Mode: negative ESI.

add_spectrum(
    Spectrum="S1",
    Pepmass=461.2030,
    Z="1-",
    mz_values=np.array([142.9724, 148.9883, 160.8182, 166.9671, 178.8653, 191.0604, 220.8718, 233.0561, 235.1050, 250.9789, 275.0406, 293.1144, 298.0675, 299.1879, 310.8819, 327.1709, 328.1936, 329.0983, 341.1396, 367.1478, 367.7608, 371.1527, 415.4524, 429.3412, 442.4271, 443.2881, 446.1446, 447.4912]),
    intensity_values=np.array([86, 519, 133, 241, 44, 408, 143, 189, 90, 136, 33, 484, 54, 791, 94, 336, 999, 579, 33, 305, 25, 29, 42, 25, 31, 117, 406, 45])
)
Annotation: Ion formula probably C21H33O11-. Another ion of the same compound would help confirm this. Much of the strong signal is not assigned to this ion. Retention time: 39.9 min. CE 35.

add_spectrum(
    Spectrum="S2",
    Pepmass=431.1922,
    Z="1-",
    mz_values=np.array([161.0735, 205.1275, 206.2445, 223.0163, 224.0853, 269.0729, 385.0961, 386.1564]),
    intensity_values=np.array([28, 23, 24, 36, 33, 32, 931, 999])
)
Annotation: Ion formula probably C20H31O10-. This scan alone may not settle the call. Retention time: 39.9 min. CE 35.

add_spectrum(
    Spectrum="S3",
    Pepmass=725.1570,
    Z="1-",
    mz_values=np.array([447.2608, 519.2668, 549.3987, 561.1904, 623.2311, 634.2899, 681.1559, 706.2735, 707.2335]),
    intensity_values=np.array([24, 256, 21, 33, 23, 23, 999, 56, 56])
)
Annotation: Ion formula probably C31H33O20-. This scan alone may not settle the call. Much of the strong signal is not assigned to this ion. Retention time: 39.9 min. CE 35.

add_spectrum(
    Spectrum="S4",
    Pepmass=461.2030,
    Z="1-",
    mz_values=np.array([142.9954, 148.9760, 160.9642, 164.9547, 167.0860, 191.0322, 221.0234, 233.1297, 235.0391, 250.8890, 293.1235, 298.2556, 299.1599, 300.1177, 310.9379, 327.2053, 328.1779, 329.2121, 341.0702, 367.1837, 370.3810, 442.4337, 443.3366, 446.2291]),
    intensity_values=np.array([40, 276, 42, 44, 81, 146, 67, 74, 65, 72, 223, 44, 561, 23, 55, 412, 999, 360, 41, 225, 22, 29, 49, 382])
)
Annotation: Ion formula probably C21H33O11-. Another ion of the same compound would help confirm this. Much of the strong signal is not assigned to this ion. Retention time: 39.9 min. CE 35.

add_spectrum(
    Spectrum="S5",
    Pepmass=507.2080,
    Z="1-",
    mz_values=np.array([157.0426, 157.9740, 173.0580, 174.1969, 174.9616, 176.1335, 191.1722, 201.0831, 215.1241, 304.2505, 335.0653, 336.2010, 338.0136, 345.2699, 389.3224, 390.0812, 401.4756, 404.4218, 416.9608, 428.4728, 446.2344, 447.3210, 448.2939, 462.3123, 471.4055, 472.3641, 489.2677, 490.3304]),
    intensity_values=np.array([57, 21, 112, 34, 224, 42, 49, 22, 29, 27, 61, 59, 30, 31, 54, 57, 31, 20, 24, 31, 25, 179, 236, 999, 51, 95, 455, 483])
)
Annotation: Ion formula probably C22H35O13-. This scan alone may not settle the call. Much of the strong signal is not assigned to this ion. Retention time: 39.9 min. CE 35.

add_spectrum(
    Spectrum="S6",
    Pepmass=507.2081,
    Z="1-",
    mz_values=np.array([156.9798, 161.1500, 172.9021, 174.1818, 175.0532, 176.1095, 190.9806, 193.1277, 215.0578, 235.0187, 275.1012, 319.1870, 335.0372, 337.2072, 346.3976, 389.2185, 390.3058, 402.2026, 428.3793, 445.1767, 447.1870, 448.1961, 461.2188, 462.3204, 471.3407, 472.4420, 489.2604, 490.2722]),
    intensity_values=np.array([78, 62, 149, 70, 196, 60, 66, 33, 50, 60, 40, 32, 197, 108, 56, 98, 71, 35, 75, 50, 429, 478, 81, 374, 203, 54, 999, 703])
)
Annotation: Ion formula probably C22H35O13-. This scan alone may not settle the call. Much of the strong signal is not assigned to this ion. Retention time: 40.0 min. CE 35.

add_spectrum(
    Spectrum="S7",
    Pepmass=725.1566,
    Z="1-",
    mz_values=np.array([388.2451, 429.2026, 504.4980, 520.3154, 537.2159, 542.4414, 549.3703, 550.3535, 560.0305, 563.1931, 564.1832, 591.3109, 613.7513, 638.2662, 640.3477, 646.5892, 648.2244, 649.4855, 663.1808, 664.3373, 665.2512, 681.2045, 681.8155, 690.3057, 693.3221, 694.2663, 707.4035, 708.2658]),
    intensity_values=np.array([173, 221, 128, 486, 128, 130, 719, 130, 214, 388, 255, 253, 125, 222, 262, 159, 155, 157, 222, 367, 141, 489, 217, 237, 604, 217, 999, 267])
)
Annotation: Ion formula probably C31H33O20-. This scan alone may not settle the call. Much of the strong signal is not assigned to this ion. Retention time: 40.0 min. CE 35.

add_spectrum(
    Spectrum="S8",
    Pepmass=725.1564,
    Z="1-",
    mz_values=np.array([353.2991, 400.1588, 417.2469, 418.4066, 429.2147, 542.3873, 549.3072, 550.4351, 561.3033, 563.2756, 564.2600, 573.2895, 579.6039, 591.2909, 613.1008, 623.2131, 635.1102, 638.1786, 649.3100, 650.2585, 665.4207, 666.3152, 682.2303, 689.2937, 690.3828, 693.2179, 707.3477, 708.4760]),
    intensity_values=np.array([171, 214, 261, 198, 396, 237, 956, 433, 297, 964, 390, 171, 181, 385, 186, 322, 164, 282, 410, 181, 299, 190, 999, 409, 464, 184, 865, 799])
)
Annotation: Ion formula probably C31H33O20-. This scan alone may not settle the call. Much of the strong signal is not assigned to this ion. Retention time: 40.0 min. CE 35.

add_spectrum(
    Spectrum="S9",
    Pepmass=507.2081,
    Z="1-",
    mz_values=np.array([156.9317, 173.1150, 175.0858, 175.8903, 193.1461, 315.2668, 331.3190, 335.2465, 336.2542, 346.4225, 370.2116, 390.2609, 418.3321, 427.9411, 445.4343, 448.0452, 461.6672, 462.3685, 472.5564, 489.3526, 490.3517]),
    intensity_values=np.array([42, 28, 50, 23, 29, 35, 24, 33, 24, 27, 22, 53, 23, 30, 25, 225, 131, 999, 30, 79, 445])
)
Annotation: Ion formula probably C22H35O13-. This scan alone may not settle the call. Much of the strong signal is not assigned to this ion. Retention time: 40.0 min. CE 35.

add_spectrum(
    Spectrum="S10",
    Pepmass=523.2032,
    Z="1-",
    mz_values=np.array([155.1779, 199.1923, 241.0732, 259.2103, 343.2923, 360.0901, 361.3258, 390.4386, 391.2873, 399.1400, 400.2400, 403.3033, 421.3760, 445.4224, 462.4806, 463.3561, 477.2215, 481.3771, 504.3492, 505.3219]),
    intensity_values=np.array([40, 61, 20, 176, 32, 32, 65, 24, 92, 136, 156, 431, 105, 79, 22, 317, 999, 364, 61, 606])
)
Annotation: Ion formula probably C22H35O14-. This scan alone may not settle the call. Much of the strong signal is not assigned to this ion. Retention time: 40.0 min. CE 35.

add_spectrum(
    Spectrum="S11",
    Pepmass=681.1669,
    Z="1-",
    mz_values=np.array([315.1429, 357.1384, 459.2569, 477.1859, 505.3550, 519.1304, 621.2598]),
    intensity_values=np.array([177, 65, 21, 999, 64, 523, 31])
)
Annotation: Formula candidates: C22H39N2O18P2-, score 0.41. Retention time: 40.0 min. CE 35.

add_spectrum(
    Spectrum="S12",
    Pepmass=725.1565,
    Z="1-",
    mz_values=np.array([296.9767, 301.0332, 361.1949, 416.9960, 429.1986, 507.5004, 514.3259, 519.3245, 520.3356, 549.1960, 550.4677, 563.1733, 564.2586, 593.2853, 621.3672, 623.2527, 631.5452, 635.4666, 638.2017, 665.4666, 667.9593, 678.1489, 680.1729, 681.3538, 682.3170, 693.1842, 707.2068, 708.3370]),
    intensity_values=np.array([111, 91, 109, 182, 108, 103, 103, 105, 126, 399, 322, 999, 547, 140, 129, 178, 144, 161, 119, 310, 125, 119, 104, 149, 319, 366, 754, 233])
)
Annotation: Ion formula probably C31H33O20-. This scan alone may not settle the call. Much of the strong signal is not assigned to this ion. Retention time: 40.0 min. CE 35.

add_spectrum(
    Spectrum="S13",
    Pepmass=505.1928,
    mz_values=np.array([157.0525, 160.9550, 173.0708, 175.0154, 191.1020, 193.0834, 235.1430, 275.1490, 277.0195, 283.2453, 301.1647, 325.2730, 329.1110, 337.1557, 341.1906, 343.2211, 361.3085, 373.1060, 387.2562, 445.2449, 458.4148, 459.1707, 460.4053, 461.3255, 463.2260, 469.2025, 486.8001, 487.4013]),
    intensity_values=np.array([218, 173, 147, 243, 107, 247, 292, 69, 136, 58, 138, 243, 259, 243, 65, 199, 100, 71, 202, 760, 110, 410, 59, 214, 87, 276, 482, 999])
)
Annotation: Ion formula C22H33O13-; adduct and structure open. This scan alone may not settle the call. Much of the strong signal is not assigned to this ion. Retention time: 40.0 min. CE 35.

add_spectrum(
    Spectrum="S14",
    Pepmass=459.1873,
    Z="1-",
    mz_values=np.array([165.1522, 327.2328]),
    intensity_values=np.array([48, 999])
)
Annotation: Ion formula probably C21H31O11-. Another ion of the same compound would help confirm this. Much of the strong signal is not assigned to this ion. Retention time: 40.0 min. CE 35.

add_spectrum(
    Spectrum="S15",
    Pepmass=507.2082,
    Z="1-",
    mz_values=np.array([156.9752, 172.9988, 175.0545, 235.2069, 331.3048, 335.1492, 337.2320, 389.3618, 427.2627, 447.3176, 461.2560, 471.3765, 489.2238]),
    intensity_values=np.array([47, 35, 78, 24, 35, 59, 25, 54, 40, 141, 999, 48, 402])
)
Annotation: Ion formula probably C22H35O13-. This scan alone may not settle the call. Much of the strong signal is not assigned to this ion. Retention time: 40.1 min. CE 35.

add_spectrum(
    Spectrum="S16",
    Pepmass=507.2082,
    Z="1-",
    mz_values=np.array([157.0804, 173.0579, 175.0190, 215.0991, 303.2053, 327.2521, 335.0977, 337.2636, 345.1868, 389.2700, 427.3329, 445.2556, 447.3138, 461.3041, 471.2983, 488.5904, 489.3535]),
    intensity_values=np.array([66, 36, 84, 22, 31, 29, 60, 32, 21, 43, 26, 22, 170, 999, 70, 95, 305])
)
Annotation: Ion formula probably C22H35O13-. This scan alone may not settle the call. Much of the strong signal is not assigned to this ion. Retention time: 40.1 min. CE 35.

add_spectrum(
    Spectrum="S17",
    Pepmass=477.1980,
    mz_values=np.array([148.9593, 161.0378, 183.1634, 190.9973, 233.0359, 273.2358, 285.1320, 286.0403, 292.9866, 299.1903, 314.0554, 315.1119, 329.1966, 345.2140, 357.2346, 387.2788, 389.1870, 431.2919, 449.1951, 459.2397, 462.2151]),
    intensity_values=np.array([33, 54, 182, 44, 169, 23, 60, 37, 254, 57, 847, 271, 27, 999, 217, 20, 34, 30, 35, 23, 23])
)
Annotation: Ion formula probably C21H33O12-. Another ion of the same compound would help confirm this. Much of the strong signal is not assigned to this ion. Retention time: 40.1 min. CE 35.

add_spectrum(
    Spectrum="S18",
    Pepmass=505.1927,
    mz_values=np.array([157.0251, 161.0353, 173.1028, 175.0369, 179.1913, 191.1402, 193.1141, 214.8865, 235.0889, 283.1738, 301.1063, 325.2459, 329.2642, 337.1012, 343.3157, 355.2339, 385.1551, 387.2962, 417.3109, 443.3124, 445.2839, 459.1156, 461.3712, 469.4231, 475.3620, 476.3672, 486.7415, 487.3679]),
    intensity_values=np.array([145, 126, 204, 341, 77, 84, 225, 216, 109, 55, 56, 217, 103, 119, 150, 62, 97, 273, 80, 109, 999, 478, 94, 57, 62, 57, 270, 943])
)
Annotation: Ion formula C22H33O13-; adduct and structure open. This scan alone may not settle the call. Much of the strong signal is not assigned to this ion. Retention time: 40.1 min. CE 35.

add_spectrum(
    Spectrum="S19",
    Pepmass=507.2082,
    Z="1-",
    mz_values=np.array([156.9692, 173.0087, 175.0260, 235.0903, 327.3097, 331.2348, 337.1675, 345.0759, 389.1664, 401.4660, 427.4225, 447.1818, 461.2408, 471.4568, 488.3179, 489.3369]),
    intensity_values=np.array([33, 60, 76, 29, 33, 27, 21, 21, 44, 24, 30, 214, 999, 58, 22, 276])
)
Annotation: Ion formula probably C22H35O13-. This scan alone may not settle the call. Much of the strong signal is not assigned to this ion. Retention time: 40.1 min. CE 35.

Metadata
Listed for the study as a whole: Petroselinum crispum, blank sample
Mass spectrometer: LTQ-FT (Thermo Fisher Scientific)
This injection: tissue: shoot; treatment: greenhouse grown, 34S labeled; cultivar: Paramount
Project: LC-MS analysis of parsley
